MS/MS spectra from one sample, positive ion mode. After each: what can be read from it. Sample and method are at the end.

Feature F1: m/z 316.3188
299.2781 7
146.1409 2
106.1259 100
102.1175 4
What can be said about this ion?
Ion formula probably C19H42NO2+. This scan alone may not settle the call. Some main peaks are unassigned, so the spectrum may be mixed. Elutes at 11.2 min.

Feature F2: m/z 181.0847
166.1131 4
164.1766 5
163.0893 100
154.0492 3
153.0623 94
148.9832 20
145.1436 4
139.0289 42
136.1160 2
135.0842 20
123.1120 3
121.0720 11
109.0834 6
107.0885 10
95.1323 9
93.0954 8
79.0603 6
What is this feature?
Ion formula probably C10H13O3+. This scan alone may not settle the call. Some main peaks are unassigned, so the spectrum may be mixed. Elutes at 11.2 min.

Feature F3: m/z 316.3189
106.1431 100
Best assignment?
Ion formula probably C19H42NO2+. This scan alone may not settle the call. Some main peaks are unassigned, so the spectrum may be mixed. Elutes at 11.2 min.

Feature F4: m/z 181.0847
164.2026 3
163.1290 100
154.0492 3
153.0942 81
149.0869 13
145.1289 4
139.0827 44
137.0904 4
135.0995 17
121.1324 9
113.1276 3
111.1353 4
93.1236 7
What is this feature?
Ion formula probably C10H13O3+. This scan alone may not settle the call. Some main peaks are unassigned, so the spectrum may be mixed. Elutes at 11.2 min.

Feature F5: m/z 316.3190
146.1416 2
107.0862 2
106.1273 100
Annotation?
Ion formula probably C19H42NO2+. This scan alone may not settle the call. Some main peaks are unassigned, so the spectrum may be mixed. Elutes at 11.2 min.

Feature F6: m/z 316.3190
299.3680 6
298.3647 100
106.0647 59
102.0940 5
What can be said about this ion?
Ion formula probably C19H42NO2+. This scan alone may not settle the call. Some main peaks are unassigned, so the spectrum may be mixed. Elutes at 11.2 min.

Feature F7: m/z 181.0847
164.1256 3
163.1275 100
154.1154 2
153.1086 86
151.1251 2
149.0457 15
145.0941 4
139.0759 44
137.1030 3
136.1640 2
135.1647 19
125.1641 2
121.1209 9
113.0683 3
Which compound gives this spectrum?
Ion formula probably C10H13O3+. This scan alone may not settle the call. Some main peaks are unassigned, so the spectrum may be mixed. Elutes at 11.2 min.

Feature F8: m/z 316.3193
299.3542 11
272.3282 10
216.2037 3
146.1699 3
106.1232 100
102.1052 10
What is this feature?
Ion formula probably C19H42NO2+. This scan alone may not settle the call. Some main peaks are unassigned, so the spectrum may be mixed. Elutes at 11.3 min.

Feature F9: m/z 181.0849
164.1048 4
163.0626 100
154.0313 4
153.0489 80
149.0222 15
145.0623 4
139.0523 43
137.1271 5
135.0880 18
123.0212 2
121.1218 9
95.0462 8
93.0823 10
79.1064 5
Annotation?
Ion formula probably C10H13O3+. This scan alone may not settle the call. Some main peaks are unassigned, so the spectrum may be mixed. Elutes at 11.3 min.

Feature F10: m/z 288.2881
214.2497 6
201.1884 14
188.1995 8 C11H26NO+
173.2248 2
90.0739 6
88.1118 100 C5H14N+
Identity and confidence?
Ion formula probably C17H38NO2+. This scan alone may not settle the call. Elutes at 11.3 min.
Possible structures for C17H34O2 [M+NH4]+ (probability): 0.10 FA 17:0, CCCCCCCCCCCCCCCCC(=O)O; 0.04 Methyl hexadecanoate, CCCCCCCCCCCCCCCC(=O)OC; 0.03 Isopropyl myristate, CCCCCCCCCCCCCC(=O)OC(C)C; 0.83 not listed

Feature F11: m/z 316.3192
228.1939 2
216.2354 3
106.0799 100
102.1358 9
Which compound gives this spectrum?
Ion formula probably C19H42NO2+. This scan alone may not settle the call. Some main peaks are unassigned, so the spectrum may be mixed. Elutes at 11.3 min.

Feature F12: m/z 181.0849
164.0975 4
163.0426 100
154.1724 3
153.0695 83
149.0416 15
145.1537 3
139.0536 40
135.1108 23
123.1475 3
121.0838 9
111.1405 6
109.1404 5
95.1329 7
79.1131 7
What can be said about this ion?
Ion formula probably C10H13O3+. This scan alone may not settle the call. Some main peaks are unassigned, so the spectrum may be mixed. Elutes at 11.3 min.

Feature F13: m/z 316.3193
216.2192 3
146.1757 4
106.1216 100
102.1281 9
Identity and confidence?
Ion formula probably C19H42NO2+. This scan alone may not settle the call. Some main peaks are unassigned, so the spectrum may be mixed. Elutes at 11.3 min.

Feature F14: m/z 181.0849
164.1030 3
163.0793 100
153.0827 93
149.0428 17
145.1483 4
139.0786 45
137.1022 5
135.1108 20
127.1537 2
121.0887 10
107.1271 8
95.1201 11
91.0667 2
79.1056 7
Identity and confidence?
Ion formula probably C10H13O3+. This scan alone may not settle the call. Some main peaks are unassigned, so the spectrum may be mixed. Elutes at 11.3 min.

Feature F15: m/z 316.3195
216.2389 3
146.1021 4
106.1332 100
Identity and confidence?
Ion formula probably C19H42NO2+. This scan alone may not settle the call. Some main peaks are unassigned, so the spectrum may be mixed. Elutes at 11.3 min.

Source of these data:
MS platform: LTQ Orbitrap Velos (Thermo Scientific)
This injection: run type: pooled QC
Project: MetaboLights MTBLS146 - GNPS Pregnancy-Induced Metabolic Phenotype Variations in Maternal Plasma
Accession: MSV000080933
